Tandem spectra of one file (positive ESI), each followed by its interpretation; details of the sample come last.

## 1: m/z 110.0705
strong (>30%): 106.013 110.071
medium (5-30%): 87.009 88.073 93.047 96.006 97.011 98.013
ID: Ion formula probably C5H8N3+. Elutes at 7.8 min.

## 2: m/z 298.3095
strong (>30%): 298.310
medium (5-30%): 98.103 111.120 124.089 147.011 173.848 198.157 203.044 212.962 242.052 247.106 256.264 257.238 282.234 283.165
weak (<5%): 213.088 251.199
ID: Composition C19H40NO+; not identified further. This scan alone may not settle the call. Elutes at 7.8 min.

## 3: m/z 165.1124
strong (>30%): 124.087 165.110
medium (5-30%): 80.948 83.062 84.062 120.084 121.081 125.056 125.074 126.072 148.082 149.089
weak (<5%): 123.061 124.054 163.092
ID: By mass alone: 83.062 C4H7N2+. Candidate ion formulas, none certain: C8H13N4+ 0.41. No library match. Elutes at 7.8 min.

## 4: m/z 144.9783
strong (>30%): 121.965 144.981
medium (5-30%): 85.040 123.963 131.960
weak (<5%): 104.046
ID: Likely inorganic or metal-containing ion. Estimated probability 0.80. Elutes at 7.9 min.

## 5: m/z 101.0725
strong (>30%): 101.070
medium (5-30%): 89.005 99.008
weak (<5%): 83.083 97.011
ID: Ion formula probably C4H9N2O+. Elutes at 7.9 min.

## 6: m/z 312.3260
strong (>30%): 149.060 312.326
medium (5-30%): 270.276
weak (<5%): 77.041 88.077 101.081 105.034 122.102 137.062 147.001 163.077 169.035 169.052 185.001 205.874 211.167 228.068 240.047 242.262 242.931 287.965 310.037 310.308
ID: Ion formula probably C20H42NO+. This scan alone may not settle the call. Elutes at 7.9 min.

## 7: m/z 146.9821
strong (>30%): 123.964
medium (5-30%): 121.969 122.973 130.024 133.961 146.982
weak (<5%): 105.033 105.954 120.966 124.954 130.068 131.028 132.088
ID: Likely inorganic or metal-containing ion. Estimated probability 0.80. Elutes at 7.9 min.

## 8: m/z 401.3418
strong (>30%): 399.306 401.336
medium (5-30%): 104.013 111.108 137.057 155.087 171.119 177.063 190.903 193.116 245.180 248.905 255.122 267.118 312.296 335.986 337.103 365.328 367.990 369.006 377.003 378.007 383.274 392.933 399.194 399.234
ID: Ion formula probably C27H45O2+. This scan alone may not settle the call. Some main peaks are unassigned, so the spectrum may be mixed. Elutes at 8.0 min.

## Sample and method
Source: Homo sapiens
Instrument: impact
This injection: extract: ethanol-water (9:1); material: feces; method: C18 reverse phase, ESI positive, Maxis Impact HD; time: day 24; clinical group: healthy
Dataset: Malawi Legume Study
Keywords: Stool, metabolomics
